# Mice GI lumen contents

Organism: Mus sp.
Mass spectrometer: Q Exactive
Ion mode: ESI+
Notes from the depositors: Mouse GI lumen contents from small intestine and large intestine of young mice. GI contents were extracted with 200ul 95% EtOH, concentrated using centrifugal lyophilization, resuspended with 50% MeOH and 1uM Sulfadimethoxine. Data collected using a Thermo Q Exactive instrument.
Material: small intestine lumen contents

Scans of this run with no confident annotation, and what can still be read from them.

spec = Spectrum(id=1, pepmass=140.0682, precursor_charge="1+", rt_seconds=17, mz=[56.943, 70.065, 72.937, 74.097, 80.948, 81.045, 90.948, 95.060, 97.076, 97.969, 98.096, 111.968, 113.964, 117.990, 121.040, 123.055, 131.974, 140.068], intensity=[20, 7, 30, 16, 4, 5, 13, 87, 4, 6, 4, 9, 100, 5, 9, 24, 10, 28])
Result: Ion formula C5H11NNaO2+; adduct and structure open. This ion alone may not settle the call. Much of the strong signal is not assigned to this ion.

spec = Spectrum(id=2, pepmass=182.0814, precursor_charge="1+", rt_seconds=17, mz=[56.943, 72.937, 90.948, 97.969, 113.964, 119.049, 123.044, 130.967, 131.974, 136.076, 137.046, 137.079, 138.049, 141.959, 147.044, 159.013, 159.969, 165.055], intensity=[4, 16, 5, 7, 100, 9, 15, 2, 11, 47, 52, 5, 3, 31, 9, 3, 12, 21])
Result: Ion formula C9H12NO3+; adduct and structure open. Much of the strong signal is not assigned to this ion.

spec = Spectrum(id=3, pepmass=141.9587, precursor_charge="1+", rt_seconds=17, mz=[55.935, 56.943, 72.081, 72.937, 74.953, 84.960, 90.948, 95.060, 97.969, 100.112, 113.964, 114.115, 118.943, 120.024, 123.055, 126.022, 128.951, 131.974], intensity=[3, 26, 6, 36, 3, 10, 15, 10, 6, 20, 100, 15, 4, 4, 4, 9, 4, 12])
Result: Likely inorganic or metal-containing ion.

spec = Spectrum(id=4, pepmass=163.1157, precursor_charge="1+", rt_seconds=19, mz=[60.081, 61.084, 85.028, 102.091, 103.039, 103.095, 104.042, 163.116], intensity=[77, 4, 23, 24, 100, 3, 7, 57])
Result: Ion formula C7H16NO3+; adduct and structure open. What was isolated is the M+1 isotope of that ion.

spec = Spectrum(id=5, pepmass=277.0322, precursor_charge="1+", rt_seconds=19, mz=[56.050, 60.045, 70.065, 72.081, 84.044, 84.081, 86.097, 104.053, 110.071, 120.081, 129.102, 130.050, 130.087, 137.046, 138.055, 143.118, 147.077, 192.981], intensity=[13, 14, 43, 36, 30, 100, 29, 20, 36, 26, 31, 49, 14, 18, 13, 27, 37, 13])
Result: Small ions: 137.046 C5H5N4O+, 130.050 C5H8NO3+, 110.071 C5H8N3+, 84.044 C4H6NO+, 72.081 C4H10N+, 70.065 C4H8N+, 60.045 C2H6NO+, 56.050 C3H6N+.

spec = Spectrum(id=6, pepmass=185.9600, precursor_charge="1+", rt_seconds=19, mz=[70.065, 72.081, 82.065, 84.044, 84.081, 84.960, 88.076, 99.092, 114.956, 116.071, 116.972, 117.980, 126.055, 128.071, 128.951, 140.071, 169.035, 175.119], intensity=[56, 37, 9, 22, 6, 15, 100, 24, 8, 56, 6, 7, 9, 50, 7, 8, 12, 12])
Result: Not annotated.

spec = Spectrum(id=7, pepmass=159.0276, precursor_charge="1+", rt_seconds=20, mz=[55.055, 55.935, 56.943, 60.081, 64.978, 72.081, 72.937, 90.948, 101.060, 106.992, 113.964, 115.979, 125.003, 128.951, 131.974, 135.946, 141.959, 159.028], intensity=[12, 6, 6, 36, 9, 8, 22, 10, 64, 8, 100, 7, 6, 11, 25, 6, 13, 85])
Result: Likely inorganic or metal-containing ion.

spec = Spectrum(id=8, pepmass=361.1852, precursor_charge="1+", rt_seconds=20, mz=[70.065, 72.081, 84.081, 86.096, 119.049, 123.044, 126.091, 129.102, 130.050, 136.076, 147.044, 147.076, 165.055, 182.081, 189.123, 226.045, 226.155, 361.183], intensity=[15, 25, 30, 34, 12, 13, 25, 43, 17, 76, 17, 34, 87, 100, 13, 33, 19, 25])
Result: Small ions: 147.076 C5H11N2O3+, 136.076 C8H10NO+, 130.050 C5H8NO3+, 129.102 C6H13N2O+, 126.091 C7H12NO+, 123.044 C7H7O2+, 86.096 C5H12N+, 84.081 C5H10N+, 72.081 C4H10N+, 70.065 C4H8N+.
